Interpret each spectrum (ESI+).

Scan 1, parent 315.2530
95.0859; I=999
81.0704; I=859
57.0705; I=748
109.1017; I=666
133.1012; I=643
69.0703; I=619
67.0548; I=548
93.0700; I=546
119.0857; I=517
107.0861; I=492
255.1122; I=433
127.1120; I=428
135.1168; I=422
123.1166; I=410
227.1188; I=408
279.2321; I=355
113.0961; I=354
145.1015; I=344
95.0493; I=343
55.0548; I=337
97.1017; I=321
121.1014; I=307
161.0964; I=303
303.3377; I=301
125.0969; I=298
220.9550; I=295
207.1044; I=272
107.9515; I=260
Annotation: A weak lead: FA 18:1;O2, C18H34O4, [M+H]+. Confidence 0.55. Observed at 8.3 min.
Peaks:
m/z 55.0548 C4H7+
m/z 57.0705 C4H9+
m/z 67.0548 C5H7+
m/z 69.0703 C5H9+
m/z 81.0704 C6H9+
m/z 93.0700 C7H9+
m/z 95.0493 C6H7O+
m/z 95.0859 C7H11+
m/z 97.1017 C7H13+
m/z 107.0861 C8H11+
m/z 109.1017 C8H13+
m/z 113.0961 C7H13O+
m/z 119.0857 C9H11+
m/z 121.1014 C9H13+
m/z 123.1166 C9H15+
m/z 125.0969 C8H13O+
m/z 127.1120 C8H15O+
m/z 133.1012 C10H13+
m/z 135.1168 C10H15+
m/z 145.1015 C11H13+
m/z 161.0964 C11H13O+
m/z 279.2321 C18H31O2+ (2 H2O lost)

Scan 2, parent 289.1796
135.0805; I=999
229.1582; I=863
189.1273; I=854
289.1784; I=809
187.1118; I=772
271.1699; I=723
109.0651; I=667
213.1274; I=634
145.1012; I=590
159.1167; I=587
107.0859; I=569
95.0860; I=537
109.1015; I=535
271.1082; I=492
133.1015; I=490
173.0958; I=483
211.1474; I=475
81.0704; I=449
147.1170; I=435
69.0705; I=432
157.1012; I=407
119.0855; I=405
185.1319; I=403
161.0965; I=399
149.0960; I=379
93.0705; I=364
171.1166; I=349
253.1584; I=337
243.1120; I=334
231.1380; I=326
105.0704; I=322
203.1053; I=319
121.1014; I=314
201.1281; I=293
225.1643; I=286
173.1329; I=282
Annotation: Losses from the precursor: H2O to 271.1699, 2 H2O to 253.1584, C2H4O2 to 229.1582, CH2O2 + H2O to 225.1643. Fragments with one fitting formula: 173.1329 C13H17+, 157.1012 C12H13+, 149.0960 C10H13O+, 147.1170 C11H15+, 145.1012 C11H13+, 135.0805 C9H11O+, 133.1015 C10H13+, 121.1014 C9H13+, 119.0855 C9H11+, 109.1015 C8H13+, 109.0651 C7H9O+, 107.0859 C8H11+, 105.0704 C8H9+, 95.0860 C7H11+, 93.0705 C7H9+, 81.0704 C6H9+, 69.0705 C5H9+. No formula scored well. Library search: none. Observed at 8.9 min.

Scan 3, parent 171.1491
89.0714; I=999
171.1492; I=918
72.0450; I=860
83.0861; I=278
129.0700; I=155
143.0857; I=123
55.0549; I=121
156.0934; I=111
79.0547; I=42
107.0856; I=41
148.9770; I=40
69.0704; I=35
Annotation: Likely formula C9H18N2O ([M+H]+, ion C9H19N2O+). Confidence 0.90. Observed at 8.8 min.
Ranked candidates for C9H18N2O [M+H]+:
3-Cyclohexyl-1,1-dimethylurea, CN(C)C(=O)NC1CCCCC1, p=37%
none of these, p=63%
Peaks:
m/z 55.0549 C4H7+
m/z 72.0450 C3H6NO+ (C6H13N lost)
m/z 79.0547 C6H7+ (C3H12N2O lost)
m/z 83.0861 C6H11+ (C3H8N2O lost)
m/z 89.0714 C3H9N2O+ (C6H10 lost)
m/z 107.0856 C8H11+ (CH8N2O lost)
m/z 171.1492 C9H19N2O+ (precursor)

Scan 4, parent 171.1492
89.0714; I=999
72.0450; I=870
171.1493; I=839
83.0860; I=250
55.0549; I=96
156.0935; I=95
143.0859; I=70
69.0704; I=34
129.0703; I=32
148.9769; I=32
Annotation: Likely formula C9H18N2O ([M+H]+, ion C9H19N2O+). Confidence 0.89. Observed at 8.2 min.
Ranked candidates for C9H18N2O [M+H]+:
3-Cyclohexyl-1,1-dimethylurea, CN(C)C(=O)NC1CCCCC1, p=28%
none of these, p=72%
Peaks:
m/z 55.0549 C4H7+
m/z 72.0450 C3H6NO+ (C6H13N lost)
m/z 83.0860 C6H11+ (C3H8N2O lost)
m/z 89.0714 C3H9N2O+ (C6H10 lost)
m/z 171.1493 C9H19N2O+ (precursor)

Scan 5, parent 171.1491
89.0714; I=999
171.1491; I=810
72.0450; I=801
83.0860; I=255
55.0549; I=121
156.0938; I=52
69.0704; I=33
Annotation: Likely formula C9H18N2O ([M+H]+, ion C9H19N2O+). Confidence 0.90. Observed at 8.9 min.
Ranked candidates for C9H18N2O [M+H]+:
3-Cyclohexyl-1,1-dimethylurea, CN(C)C(=O)NC1CCCCC1, p=28%
none of these, p=72%
Peaks:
m/z 55.0549 C4H7+
m/z 72.0450 C3H6NO+ (C6H13N lost)
m/z 83.0860 C6H11+ (C3H8N2O lost)
m/z 89.0714 C3H9N2O+ (C6H10 lost)
m/z 171.1491 C9H19N2O+ (precursor)

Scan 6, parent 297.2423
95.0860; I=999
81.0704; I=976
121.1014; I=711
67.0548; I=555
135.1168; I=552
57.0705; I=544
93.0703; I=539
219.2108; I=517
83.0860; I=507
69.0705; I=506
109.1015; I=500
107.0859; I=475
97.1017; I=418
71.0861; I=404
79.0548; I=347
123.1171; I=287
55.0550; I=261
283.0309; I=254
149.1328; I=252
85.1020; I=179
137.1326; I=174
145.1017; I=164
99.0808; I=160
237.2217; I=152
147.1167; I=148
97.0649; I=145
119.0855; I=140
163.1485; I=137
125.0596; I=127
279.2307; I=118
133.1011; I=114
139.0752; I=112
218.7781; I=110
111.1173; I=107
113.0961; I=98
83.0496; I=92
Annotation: A weak lead: FA 18:1;O2, C18H34O4, [M+H-H2O]+. Confidence 0.53. Observed at 9.0 min.
Peaks:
m/z 55.0550 C4H7+
m/z 57.0705 C4H9+
m/z 67.0548 C5H7+
m/z 69.0705 C5H9+
m/z 71.0861 C5H11+
m/z 79.0548 C6H7+
m/z 81.0704 C6H9+
m/z 83.0496 C5H7O+
m/z 83.0860 C6H11+
m/z 85.1020 C6H13+
m/z 93.0703 C7H9+
m/z 95.0860 C7H11+
m/z 97.0649 C6H9O+
m/z 97.1017 C7H13+
m/z 99.0808 C6H11O+
m/z 107.0859 C8H11+
m/z 109.1015 C8H13+
m/z 111.1173 C8H15+
m/z 113.0961 C7H13O+
m/z 119.0855 C9H11+
m/z 121.1014 C9H13+
m/z 123.1171 C9H15+
m/z 125.0596 C7H9O2+
m/z 133.1011 C10H13+
m/z 135.1168 C10H15+
m/z 137.1326 C10H17+
m/z 139.0752 C8H11O2+
m/z 145.1017 C11H13+
m/z 147.1167 C11H15+
m/z 149.1328 C11H17+
m/z 163.1485 C12H19+
m/z 219.2108 C16H27+ (C2H6O3 lost)
m/z 237.2217 C16H29O+ (C2H4O2 lost)

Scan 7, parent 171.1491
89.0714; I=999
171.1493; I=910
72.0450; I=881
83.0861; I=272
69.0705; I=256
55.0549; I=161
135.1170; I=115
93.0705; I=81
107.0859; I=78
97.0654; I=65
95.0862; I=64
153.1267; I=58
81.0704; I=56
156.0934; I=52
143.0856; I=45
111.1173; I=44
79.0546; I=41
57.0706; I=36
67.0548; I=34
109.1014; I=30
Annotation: Tentatively 3-Cyclohexyl-1,1-dimethylurea, CN(C)C(=O)NC1CCCCC1 or a related isomer (C9H18N2O, [M+H]+). Confidence 0.56. Observed at 9.1 min.
Ranked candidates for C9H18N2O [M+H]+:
3-Cyclohexyl-1,1-dimethylurea, CN(C)C(=O)NC1CCCCC1, p=30%
none of these, p=70%
Peaks:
m/z 55.0549 C4H7+
m/z 69.0705 C5H9+
m/z 72.0450 C3H6NO+ (C6H13N lost)
m/z 79.0546 C6H7+ (C3H12N2O lost)
m/z 81.0704 C6H9+ (C3H10N2O lost)
m/z 83.0861 C6H11+ (C3H8N2O lost)
m/z 89.0714 C3H9N2O+ (C6H10 lost)
m/z 93.0705 C7H9+ (C2H10N2O lost)
m/z 95.0862 C7H11+ (C2H8N2O lost)
m/z 97.0654 C6H9O+ (C3H10N2 lost)
m/z 107.0859 C8H11+ (CH8N2O lost)
m/z 111.1173 C8H15+ (CH4N2O lost)
m/z 171.1493 C9H19N2O+ (precursor)

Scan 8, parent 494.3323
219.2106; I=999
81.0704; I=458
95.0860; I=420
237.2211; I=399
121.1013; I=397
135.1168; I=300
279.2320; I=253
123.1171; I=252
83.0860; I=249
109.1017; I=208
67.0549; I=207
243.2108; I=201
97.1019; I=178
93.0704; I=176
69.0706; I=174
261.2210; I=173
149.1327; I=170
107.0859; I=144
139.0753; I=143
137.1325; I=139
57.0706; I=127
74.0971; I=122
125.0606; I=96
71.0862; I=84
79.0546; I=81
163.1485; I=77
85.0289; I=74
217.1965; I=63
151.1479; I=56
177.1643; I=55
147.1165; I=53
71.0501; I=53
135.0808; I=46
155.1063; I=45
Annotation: Fragments with one fitting formula: 163.1485 C12H19+, 149.1327 C11H17+, 137.1325 C10H17+, 135.1168 C10H15+, 123.1171 C9H15+, 121.1013 C9H13+, 109.1017 C8H13+, 107.0859 C8H11+, 97.1019 C7H13+, 95.0860 C7H11+, 93.0704 C7H9+, 85.0289 C4H5O2+, 83.0860 C6H11+, 81.0704 C6H9+, 79.0546 C6H7+, 74.0971 C4H12N+, 67.0549 C5H7+. No formula scored well. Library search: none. Observed at 9.0 min.

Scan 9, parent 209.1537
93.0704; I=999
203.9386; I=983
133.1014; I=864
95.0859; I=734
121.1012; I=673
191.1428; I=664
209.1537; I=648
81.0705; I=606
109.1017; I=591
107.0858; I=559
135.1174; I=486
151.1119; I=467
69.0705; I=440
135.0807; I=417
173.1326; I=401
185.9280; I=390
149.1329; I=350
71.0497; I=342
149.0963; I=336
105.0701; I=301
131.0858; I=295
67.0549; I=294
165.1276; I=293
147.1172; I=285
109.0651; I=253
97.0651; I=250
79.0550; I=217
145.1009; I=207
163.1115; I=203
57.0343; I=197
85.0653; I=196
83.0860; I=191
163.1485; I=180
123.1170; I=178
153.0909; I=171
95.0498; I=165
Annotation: Likely formula C13H20O2 ([M+H]+, ion C13H21O2+). Confidence 0.84. Observed at 8.3 min.
Ranked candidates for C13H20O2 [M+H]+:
CC(=O)C=CC12OC1(C)CCCC2(C)C, p=13%
2,6-dimethyl-10-oxoundeca-3,6-dienal, CC(=O)CCC=C(C)CC=CC(C)C=O, p=4%
none of these, p=83%
Peaks:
m/z 57.0343 C3H5O+
m/z 67.0549 C5H7+
m/z 69.0705 C5H9+
m/z 71.0497 C4H7O+
m/z 79.0550 C6H7+
m/z 81.0705 C6H9+
m/z 83.0860 C6H11+
m/z 85.0653 C5H9O+
m/z 93.0704 C7H9+
m/z 95.0498 C6H7O+
m/z 95.0859 C7H11+
m/z 97.0651 C6H9O+
m/z 105.0701 C8H9+
m/z 107.0858 C8H11+
m/z 109.0651 C7H9O+
m/z 109.1017 C8H13+
m/z 121.1012 C9H13+ (C4H8O2 lost)
m/z 123.1170 C9H15+ (C4H6O2 lost)
m/z 131.0858 C10H11+ (C3H10O2 lost)
m/z 133.1014 C10H13+ (C3H8O2 lost)
m/z 135.0807 C9H11O+ (C4H10O lost)
m/z 135.1174 C10H15+ (C3H6O2 lost)
m/z 145.1009 C11H13+ (C2H8O2 lost)
m/z 147.1172 C11H15+ (C2H6O2 lost)
m/z 149.0963 C10H13O+ (C3H8O lost)
m/z 149.1329 C11H17+ (C2H4O2 lost)
m/z 151.1119 C10H15O+ (C3H6O lost)
m/z 153.0909 C9H13O2+ (C4H8 lost)
m/z 163.1115 C11H15O+ (C2H6O lost)
m/z 163.1485 C12H19+ (CH2O2 lost)
m/z 165.1276 C11H17O+ (C2H4O lost)
m/z 173.1326 C13H17+ (2 H2O lost)
m/z 191.1428 C13H19O+ (H2O lost)
m/z 209.1537 C13H21O2+ (precursor)

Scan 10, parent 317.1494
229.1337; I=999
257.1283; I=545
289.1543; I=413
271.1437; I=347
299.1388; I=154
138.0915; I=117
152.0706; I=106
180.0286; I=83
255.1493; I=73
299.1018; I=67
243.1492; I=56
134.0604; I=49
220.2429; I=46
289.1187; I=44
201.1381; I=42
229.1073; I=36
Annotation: Likely formula C17H20N2O4 ([M+H]+, ion C17H21N2O4+). Confidence 0.85. Observed at 8.7 min.
Ranked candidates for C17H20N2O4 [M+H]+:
CCC1=C(C)C(=O)NC1=Cc1[nH]c(C=O)c(CCC(=O)O)c1C (in silico), p=11%
CCC1=C(C)C(=Cc2[nH]c(C=O)c(CCC(=O)O)c2C)NC1=O (in silico), p=5%
none of these, p=84%
Peaks:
m/z 134.0604 C8H8NO+
m/z 138.0915 C8H12NO+
m/z 152.0706 C8H10NO2+
m/z 229.1337 C14H17N2O+ (C3H4O3 lost)
m/z 243.1492 C15H19N2O+ (C2H2O3 lost)
m/z 255.1493 C16H19N2O+ (CH2O3 lost)
m/z 257.1283 C15H17N2O2+ (C2H4O2 lost)
m/z 289.1187 C15H17N2O4+ (C2H4 lost)

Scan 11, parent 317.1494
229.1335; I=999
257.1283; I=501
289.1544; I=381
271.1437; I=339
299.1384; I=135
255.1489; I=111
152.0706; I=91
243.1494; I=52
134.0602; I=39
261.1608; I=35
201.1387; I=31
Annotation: Likely formula C17H20N2O4 ([M+H]+, ion C17H21N2O4+). Class: Tetrapyrroles and derivatives. Confidence 0.86. Observed at 8.6 min.
Ranked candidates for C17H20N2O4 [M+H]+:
CCC1=C(C)C(=O)NC1=Cc1[nH]c(C=O)c(CCC(=O)O)c1C (in silico), p=11%
CCC1=C(C)C(=Cc2[nH]c(C=O)c(CCC(=O)O)c2C)NC1=O (in silico), p=5%
none of these, p=84%
Peaks:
m/z 152.0706 C8H10NO2+
m/z 229.1335 C14H17N2O+ (C3H4O3 lost)
m/z 243.1494 C15H19N2O+ (C2H2O3 lost)
m/z 255.1489 C16H19N2O+ (CH2O3 lost)
m/z 257.1283 C15H17N2O2+ (C2H4O2 lost)

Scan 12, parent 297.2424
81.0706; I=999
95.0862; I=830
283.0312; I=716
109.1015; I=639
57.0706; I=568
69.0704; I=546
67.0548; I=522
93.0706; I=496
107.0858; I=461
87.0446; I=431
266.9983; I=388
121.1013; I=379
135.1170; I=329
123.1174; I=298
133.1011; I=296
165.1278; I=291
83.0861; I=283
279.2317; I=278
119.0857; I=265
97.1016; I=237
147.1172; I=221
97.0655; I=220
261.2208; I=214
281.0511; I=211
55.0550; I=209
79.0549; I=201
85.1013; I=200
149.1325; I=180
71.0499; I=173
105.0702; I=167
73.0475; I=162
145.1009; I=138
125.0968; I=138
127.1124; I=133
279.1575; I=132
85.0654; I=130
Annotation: A weak lead: FA 18:1;O2, C18H34O4, [M+H-H2O]+. Confidence 0.53. Observed at 8.4 min.
Peaks:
m/z 55.0550 C4H7+
m/z 57.0706 C4H9+
m/z 67.0548 C5H7+
m/z 69.0704 C5H9+
m/z 71.0499 C4H7O+
m/z 79.0549 C6H7+
m/z 81.0706 C6H9+
m/z 83.0861 C6H11+
m/z 85.0654 C5H9O+
m/z 85.1013 C6H13+
m/z 87.0446 C4H7O2+
m/z 93.0706 C7H9+
m/z 95.0862 C7H11+
m/z 97.0655 C6H9O+
m/z 97.1016 C7H13+
m/z 105.0702 C8H9+
m/z 107.0858 C8H11+
m/z 109.1015 C8H13+
m/z 119.0857 C9H11+
m/z 121.1013 C9H13+
m/z 123.1174 C9H15+
m/z 125.0968 C8H13O+
m/z 127.1124 C8H15O+
m/z 133.1011 C10H13+
m/z 135.1170 C10H15+
m/z 145.1009 C11H13+
m/z 147.1172 C11H15+
m/z 149.1325 C11H17+
m/z 165.1278 C11H17O+
m/z 279.2317 C18H31O2+ (H2O lost)

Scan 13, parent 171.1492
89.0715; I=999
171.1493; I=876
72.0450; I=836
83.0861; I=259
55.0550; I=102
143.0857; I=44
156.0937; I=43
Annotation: Likely formula C9H18N2O ([M+H]+, ion C9H19N2O+). Confidence 0.90. Observed at 8.1 min.
Ranked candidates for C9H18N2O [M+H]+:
3-Cyclohexyl-1,1-dimethylurea, CN(C)C(=O)NC1CCCCC1, p=28%
none of these, p=72%
Peaks:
m/z 55.0550 C4H7+
m/z 72.0450 C3H6NO+ (C6H13N lost)
m/z 83.0861 C6H11+ (C3H8N2O lost)
m/z 89.0715 C3H9N2O+ (C6H10 lost)
m/z 171.1493 C9H19N2O+ (precursor)

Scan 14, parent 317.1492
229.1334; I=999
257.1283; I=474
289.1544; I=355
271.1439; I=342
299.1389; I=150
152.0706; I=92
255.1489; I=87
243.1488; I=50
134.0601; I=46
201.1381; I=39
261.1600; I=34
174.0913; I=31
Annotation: Likely formula C17H20N2O4 ([M+H]+, ion C17H21N2O4+). Class: Tetrapyrroles and derivatives. Confidence 0.86. Observed at 8.5 min.
Ranked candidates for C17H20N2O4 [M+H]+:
CCC1=C(C)C(=O)NC1=Cc1[nH]c(C=O)c(CCC(=O)O)c1C (in silico), p=11%
CCC1=C(C)C(=Cc2[nH]c(C=O)c(CCC(=O)O)c2C)NC1=O (in silico), p=5%
none of these, p=84%
Peaks:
m/z 134.0601 C8H8NO+
m/z 152.0706 C8H10NO2+
m/z 229.1334 C14H17N2O+ (C3H4O3 lost)
m/z 255.1489 C16H19N2O+ (CH2O3 lost)
m/z 257.1283 C15H17N2O2+ (C2H4O2 lost)
m/z 271.1439 C16H19N2O2+ (CH2O2 lost)
m/z 289.1544 C16H21N2O3+ (CO lost)
m/z 299.1389 C17H19N2O3+ (H2O lost)

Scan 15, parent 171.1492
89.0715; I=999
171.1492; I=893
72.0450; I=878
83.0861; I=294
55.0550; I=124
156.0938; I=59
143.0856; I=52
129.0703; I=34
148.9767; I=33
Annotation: Likely formula C9H18N2O ([M+H]+, ion C9H19N2O+). Confidence 0.90. Observed at 8.4 min.
Ranked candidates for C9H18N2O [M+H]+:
3-Cyclohexyl-1,1-dimethylurea, CN(C)C(=O)NC1CCCCC1, p=28%
none of these, p=72%
Peaks:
m/z 55.0550 C4H7+
m/z 72.0450 C3H6NO+ (C6H13N lost)
m/z 83.0861 C6H11+ (C3H8N2O lost)
m/z 89.0715 C3H9N2O+ (C6H10 lost)
m/z 171.1492 C9H19N2O+ (precursor)

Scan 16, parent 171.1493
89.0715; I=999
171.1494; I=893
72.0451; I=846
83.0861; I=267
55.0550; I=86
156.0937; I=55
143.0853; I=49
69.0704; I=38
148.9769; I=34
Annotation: Likely formula C9H18N2O ([M+H]+, ion C9H19N2O+). Confidence 0.90. Observed at 8.3 min.
Ranked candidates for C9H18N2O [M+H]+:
3-Cyclohexyl-1,1-dimethylurea, CN(C)C(=O)NC1CCCCC1, p=28%
none of these, p=72%
Peaks:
m/z 55.0550 C4H7+
m/z 72.0451 C3H6NO+ (C6H13N lost)
m/z 83.0861 C6H11+ (C3H8N2O lost)
m/z 89.0715 C3H9N2O+ (C6H10 lost)
m/z 171.1494 C9H19N2O+ (precursor)

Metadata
Organism or sample type: Phormidium molle SAG 26.99
MS platform: Q Exactive HF
Material: culture supernatant (SPE)
Method: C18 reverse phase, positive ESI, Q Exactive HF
Extract: solid-phase extraction of supernatant
Data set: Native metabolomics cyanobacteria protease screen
